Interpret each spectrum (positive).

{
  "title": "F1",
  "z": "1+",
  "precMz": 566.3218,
  "ions": [[67.055,8,"C5H7+"],[81.070,8,"C6H9+"],[86.097,42,"C5H12N+"],[91.054,7,"C7H7+"],[93.070,7,"C7H9+"],[104.107,12,"C5H14NO+"],[119.086,8,"C9H11+"],[146.982,100,"C2H5NaO4P+"],[383.256,16],[507.249,36,"C25H41NaO7P+ (C3H9N lost)"]]
}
C28H50NNaO7P+; most likely C28H50NO7P as [M+Na]+. No structure assigned. Elutes at 352 s.

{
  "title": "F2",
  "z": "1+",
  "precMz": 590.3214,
  "ions": [[67.055,8,"C5H7+"],[79.054,10,"C6H7+"],[86.097,48,"C5H12N+"],[91.054,9,"C7H7+"],[104.107,8,"C5H14NO+"],[105.070,8,"C8H9+"],[146.982,100,"C2H5NaO4P+"],[385.274,11,"C25H37O3+"],[407.257,21],[531.248,30,"C27H41NaO7P+ (C3H9N lost)"]]
}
Tentatively the lipid LPC 22:6 (C30H50NO7P, [M+Na]+). Elutes at 354 s.

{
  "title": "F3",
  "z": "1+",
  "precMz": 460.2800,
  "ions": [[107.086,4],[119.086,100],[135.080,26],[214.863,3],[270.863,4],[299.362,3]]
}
Small ions: 135.080 C9H11O+, 119.086 C9H11+. Ranked ion formulas (unconfirmed): C25H38N3O5+ (75% of fragment height); C21H44NNaO6P+ (75% of fragment height). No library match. Elutes at 354 s.

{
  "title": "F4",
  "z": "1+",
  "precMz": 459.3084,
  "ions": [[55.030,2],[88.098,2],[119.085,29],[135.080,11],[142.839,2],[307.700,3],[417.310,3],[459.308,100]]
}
Small ions: 135.080 C9H11O+, 119.085 C9H11+. No confident formula. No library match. Elutes at 354 s.

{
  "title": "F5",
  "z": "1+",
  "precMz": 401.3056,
  "ions": [[95.086,18,"C7H11+"],[133.101,14,"C10H13+"],[145.102,14,"C11H13+"],[159.117,20,"C12H15+"],[199.149,23,"C15H19+"],[213.164,26,"C16H21+"],[227.143,20,"C16H19O+"],[319.242,18,"C24H31+ (C2H10O3 lost)"],[337.253,19,"C24H33O+ (C2H8O2 lost)"],[383.294,100,"C26H39O2+ (H2O lost)"]]
}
Tentatively CCOC(=O)CCC(C)C1CCC2C3C(O)CC4CC(O)CCC4(C)C3CC(O)C12C (C26H44O5, [M+H-2H2O]+). Elutes at 355 s.
Ranked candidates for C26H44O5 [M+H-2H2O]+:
CCOC(=O)CCC(C)C1CCC2C3C(O)CC4CC(O)CCC4(C)C3CC(O)C12C: 0.67
Dihomocholic acid, CC(CCCCC(=O)O)C1CCC2C3C(O)CC4CC(O)CCC4(C)C3CC(O)C12C: 0.03
not listed: 0.30

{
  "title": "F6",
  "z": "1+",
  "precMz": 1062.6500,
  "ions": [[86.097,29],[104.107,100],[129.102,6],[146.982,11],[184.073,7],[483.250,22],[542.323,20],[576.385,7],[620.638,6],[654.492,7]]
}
Small ions: 104.107 C5H14NO+, 86.097 C5H12N+. Often a marker: 104.107 (choline); isomers are possible. No confident formula. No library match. Elutes at 357 s.

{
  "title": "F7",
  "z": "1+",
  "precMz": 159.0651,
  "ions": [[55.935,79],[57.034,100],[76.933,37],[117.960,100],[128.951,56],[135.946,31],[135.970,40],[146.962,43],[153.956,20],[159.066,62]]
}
C7H11O4+; most likely C7H10O4 as [M+H]+. No structure assigned. Elutes at 358 s.

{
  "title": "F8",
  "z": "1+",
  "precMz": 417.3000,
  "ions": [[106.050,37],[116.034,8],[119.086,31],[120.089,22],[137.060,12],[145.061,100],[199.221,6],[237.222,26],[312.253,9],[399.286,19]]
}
Small ions: 145.061 C5H9N2O3+, 119.086 C9H11+, 116.034 C4H6NO3+, 106.050 C3H8NO3+. No confident formula. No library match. Elutes at 358 s.

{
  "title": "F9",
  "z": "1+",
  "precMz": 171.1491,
  "ions": [[55.055,8,"C4H7+"],[72.045,67,"C3H6NO+ (C6H13N lost)"],[83.086,12,"C6H11+ (C3H8N2O lost)"],[89.071,100,"C3H9N2O+ (C6H10 lost)"],[89.940,7],[107.951,8],[125.961,9],[130.967,14],[148.977,35],[171.149,95,"precursor"]]
}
Tentatively 3-Cyclohexyl-1,1-dimethylurea, CN(C)C(=O)NC1CCCCC1 or a related isomer (C9H18N2O, [M+H]+). Elutes at 361 s.
Ranked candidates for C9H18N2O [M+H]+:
3-Cyclohexyl-1,1-dimethylurea, CN(C)C(=O)NC1CCCCC1: 0.35
not listed: 0.65

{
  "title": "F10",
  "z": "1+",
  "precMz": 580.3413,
  "ions": [[76.022,80,"C2H6NS+"],[81.070,80,"C6H9+"],[95.086,30,"C7H11+"],[109.101,19,"C8H13+"],[116.017,21,"C4H6NOS+"],[144.012,23,"C5H6NO2S+"],[162.022,78,"C5H8NO3S+"],[179.049,100],[233.059,25],[308.090,31]]
}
C30H50N3O6S+; most likely C30H49N3O6S as [M+H]+. No structure assigned. Elutes at 362 s.
Ranked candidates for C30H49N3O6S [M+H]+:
CC(C)=CCCC(C)=CCCC(C)=CCCC(C)=CCSCC(NC(=O)CCC(N)C(=O)O)C(=O)NCC(=O)O: 0.47
CC(C)=CCCC(C)=CCCC(C)=CCCC(C)=CCNC(CCC(=O)NC(CS)C(=O)NCC(=O)O)C(=O)O: 0.14
not listed: 0.39

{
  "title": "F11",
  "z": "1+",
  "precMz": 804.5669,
  "ions": [[59.050,98,"C3H7O+"],[70.065,8],[72.081,8],[84.081,5],[86.097,23],[103.075,15,"C5H11O2+"],[117.091,9,"C6H13O2+"],[120.081,7],[131.070,100,"C6H11O3+"],[175.133,5,"C9H19O3+"]]
}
Best ion formula, uncertain: C39H82NO15+. Elutes at 364 s.

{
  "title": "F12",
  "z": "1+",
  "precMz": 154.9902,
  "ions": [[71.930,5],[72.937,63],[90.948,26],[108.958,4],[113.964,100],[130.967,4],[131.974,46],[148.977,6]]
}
Likely inorganic or metal-containing ion. Elutes at 365 s.

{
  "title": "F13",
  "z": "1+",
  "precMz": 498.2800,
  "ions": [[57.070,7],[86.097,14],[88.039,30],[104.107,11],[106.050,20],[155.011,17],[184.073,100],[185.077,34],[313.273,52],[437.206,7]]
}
Small ions: 106.050 C3H8NO3+, 104.107 C5H14NO+, 88.039 C3H6NO2+, 86.097 C5H12N+, 57.070 C4H9+. No confident formula. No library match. Elutes at 365 s.

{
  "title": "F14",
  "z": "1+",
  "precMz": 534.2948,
  "ions": [[71.073,3],[86.096,21,"C5H12N+"],[104.107,100,"C5H14NO+"],[184.074,3],[211.997,2],[222.025,3],[475.224,15,"C21H41KO7P+ (C3H9N lost)"]]
}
Likely the lipid LPC 16:0 (C24H50NO7P, [M+K]+). Elutes at 368 s.

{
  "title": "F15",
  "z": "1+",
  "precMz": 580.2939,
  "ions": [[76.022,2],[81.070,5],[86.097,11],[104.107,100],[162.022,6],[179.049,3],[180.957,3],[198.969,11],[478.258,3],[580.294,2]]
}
Small ions: 104.107 C5H14NO+, 86.097 C5H12N+, 81.070 C6H9+. Often a marker: 104.107 (choline); isomers are possible. No confident formula. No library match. Elutes at 369 s.

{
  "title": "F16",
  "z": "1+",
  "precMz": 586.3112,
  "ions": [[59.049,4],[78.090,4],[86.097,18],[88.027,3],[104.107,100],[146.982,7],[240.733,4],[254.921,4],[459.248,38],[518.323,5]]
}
Small ions: 104.107 C5H14NO+, 86.097 C5H12N+. Often a marker: 104.107 (choline), 86.097 (leucine or isoleucine immonium); isomers are possible. No confident formula. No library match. Elutes at 370 s.

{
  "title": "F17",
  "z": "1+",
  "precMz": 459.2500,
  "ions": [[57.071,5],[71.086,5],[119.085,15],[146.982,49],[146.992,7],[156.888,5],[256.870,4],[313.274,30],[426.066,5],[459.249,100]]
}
Small ions: 119.085 C9H11+, 71.086 C5H11+, 57.071 C4H9+. No confident formula. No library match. Elutes at 370 s.

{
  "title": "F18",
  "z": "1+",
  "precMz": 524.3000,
  "ions": [[69.070,3],[81.070,3],[86.097,18,"C5H12N+"],[104.107,13,"C5H14NO+"],[125.000,4,"C2H6O4P+"],[184.074,100,"C5H15NO4P+"],[185.077,28],[186.078,8],[339.290,12,"C21H39O3+"],[478.324,3]]
}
Tentatively the lipid PC 16:1;O (C24H46NO9P, [M+H]+). Elutes at 371 s.

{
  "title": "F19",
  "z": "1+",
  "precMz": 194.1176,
  "ions": [[58.066,20,"C3H8N+"],[107.049,4,"C7H7O+ (C4H9NO lost)"],[135.044,71,"C8H7O2+ (C3H9N lost)"],[148.977,3],[194.118,100,"precursor"]]
}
Tentatively (4-carboxyphenyl)methyl-trimethylazanium, C[N+](C)(C)Cc1ccc(C(=O)O)cc1 (C11H16NO2, [M]+). Elutes at 373 s.
Ranked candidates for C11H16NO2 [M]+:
(4-carboxyphenyl)methyl-trimethylazanium, C[N+](C)(C)Cc1ccc(C(=O)O)cc1: 0.58
(3-carboxyphenyl)methyl-trimethylazanium, C[N+](C)(C)Cc1cccc(C(=O)O)c1: 0.06
not listed: 0.36

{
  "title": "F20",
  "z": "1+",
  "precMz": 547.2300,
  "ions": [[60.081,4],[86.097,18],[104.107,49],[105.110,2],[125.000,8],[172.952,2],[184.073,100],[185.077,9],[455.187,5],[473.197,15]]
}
Small ions: 104.107 C5H14NO+, 86.097 C5H12N+. Often a marker: 104.107 (choline); isomers are possible. No confident formula. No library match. Elutes at 375 s.

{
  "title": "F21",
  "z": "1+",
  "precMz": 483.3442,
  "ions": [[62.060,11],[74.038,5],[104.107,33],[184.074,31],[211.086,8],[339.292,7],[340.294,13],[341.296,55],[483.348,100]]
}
Small ions: 104.107 C5H14NO+, 62.060 C2H8NO+. Often a marker: 104.107 (choline); isomers are possible. No confident formula. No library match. Elutes at 375 s.

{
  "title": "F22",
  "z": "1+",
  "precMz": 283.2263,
  "ions": [[55.055,35,"C4H7+"],[57.034,46,"C3H5O+"],[69.070,100,"C5H9+"],[81.070,34,"C6H9+"],[83.086,56,"C6H11+"],[95.086,58,"C7H11+"],[109.101,43,"C8H13+"],[121.101,38,"C9H13+"],[135.117,33,"C10H15+"],[283.227,99,"precursor"]]
}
Tentatively the lipid MG 14:1 (C17H32O4, [M+H-H2O]+). Elutes at 376 s.

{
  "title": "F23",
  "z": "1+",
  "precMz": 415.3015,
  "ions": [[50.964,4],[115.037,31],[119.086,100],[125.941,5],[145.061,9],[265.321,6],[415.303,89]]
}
Small ions: 145.061 C5H9N2O3+, 119.086 C9H11+. No confident formula. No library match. Elutes at 376 s.

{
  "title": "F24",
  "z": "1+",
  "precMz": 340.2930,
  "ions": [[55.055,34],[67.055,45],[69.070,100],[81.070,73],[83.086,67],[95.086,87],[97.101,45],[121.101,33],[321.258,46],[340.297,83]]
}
Small ions: 121.101 C9H13+, 97.101 C7H13+, 95.086 C7H11+, 83.086 C6H11+, 81.070 C6H9+, 69.070 C5H9+, 67.055 C5H7+, 55.055 C4H7+. No confident formula. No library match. Elutes at 376 s.

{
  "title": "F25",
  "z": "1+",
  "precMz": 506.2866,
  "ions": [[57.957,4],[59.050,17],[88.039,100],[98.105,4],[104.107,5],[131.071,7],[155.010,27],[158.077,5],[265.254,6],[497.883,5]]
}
Small ions: 131.071 C6H11O3+, 88.039 C3H6NO2+, 59.050 C3H7O+. No confident formula. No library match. Elutes at 377 s.

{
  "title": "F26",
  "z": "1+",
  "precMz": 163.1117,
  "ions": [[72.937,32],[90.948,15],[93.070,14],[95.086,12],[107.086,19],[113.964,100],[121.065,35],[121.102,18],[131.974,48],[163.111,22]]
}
Best ion formula, uncertain: C11H15O+. Some main peaks are unassigned, so the spectrum may be mixed. Elutes at 377 s.

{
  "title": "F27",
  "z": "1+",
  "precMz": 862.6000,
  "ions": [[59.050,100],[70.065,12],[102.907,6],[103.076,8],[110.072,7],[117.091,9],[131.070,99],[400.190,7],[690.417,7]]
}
Small ions: 131.070 C6H11O3+, 117.091 C6H13O2+, 103.076 C5H11O2+, 70.065 C4H8N+, 59.050 C3H7O+. No confident formula. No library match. Elutes at 380 s.

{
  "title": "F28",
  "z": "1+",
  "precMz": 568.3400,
  "ions": [[82.940,7],[86.097,31,"C5H12N+"],[104.107,43,"C5H14NO+"],[146.981,12],[184.073,100,"C5H15NO4P+"]]
}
Likely the lipid LPC 22:6 (C30H50NO7P, [M+H]+). Elutes at 383 s.

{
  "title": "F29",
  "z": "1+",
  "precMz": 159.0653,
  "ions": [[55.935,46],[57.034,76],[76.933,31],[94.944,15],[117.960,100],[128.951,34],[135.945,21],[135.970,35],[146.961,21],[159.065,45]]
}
C7H11O4+; most likely C7H10O4 as [M+H]+. No structure assigned. Elutes at 389 s.

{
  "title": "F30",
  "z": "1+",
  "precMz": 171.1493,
  "ions": [[55.055,7,"C4H7+"],[72.045,70,"C3H6NO+ (C6H13N lost)"],[83.086,19,"C6H11+ (C3H8N2O lost)"],[89.071,96,"C3H9N2O+ (C6H10 lost)"],[89.940,5],[107.950,7],[125.961,7],[130.967,13],[148.977,23],[171.149,100,"precursor"]]
}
Tentatively 3-Cyclohexyl-1,1-dimethylurea, CN(C)C(=O)NC1CCCCC1 (C9H18N2O, [M+H]+). Elutes at 391 s.
Ranked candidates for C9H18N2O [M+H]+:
3-Cyclohexyl-1,1-dimethylurea, CN(C)C(=O)NC1CCCCC1: 0.57
not listed: 0.43

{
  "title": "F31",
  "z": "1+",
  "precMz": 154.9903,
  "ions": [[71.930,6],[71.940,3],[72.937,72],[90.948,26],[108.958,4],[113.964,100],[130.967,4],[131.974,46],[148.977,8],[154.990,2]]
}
Likely inorganic or metal-containing ion. Elutes at 395 s.

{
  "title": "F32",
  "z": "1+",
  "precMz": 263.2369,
  "ions": [[67.055,31,"C5H7+"],[81.070,49,"C6H9+"],[93.070,20,"C7H9+"],[95.086,50,"C7H11+"],[109.102,32,"C8H13+"],[133.101,18,"C10H13+"],[135.117,19,"C10H15+"],[147.117,19,"C11H15+"],[245.226,27,"C18H29+ (H2O lost)"],[263.237,100,"precursor"]]
}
Ion formula C18H31O+; adduct and structure open. Class: Fatty Acyls. Elutes at 398 s.

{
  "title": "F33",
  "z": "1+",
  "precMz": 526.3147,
  "ions": [[57.070,19,"C4H9+"],[60.045,11,"C2H6NO+"],[71.086,15,"C5H11+"],[85.101,13,"C6H13+"],[88.039,73,"C3H6NO2+"],[95.086,11,"C7H11+"],[98.984,11,"H4O4P+"],[106.050,40,"C3H8NO3+"],[155.010,41,"C3H8O5P+"],[341.305,100,"C21H41O3+"]]
}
Tentatively the lipid LPS 18:0 (C24H48NO9P, [M+H]+). Elutes at 401 s.

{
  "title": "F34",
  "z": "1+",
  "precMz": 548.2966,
  "ions": [[86.096,20,"C5H12N+"],[104.107,70,"C5H14NO+"],[120.966,11],[184.073,100],[207.998,8,"C3H8NNaO6P+"],[341.305,24,"C21H41O3+"],[361.344,5,"C23H46NaO+"],[384.194,6],[393.709,7],[461.261,22]]
}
Best ion formula, uncertain: C24H48NNaO9P+. This scan alone may not settle the call. Elutes at 402 s.

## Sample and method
Species: Mus musculus
Instrument: Q Exactive
Sample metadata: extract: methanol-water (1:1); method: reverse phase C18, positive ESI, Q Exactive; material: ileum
Study: ABX 3D Mouse Plates 1-16
Keywords: 3DMouse
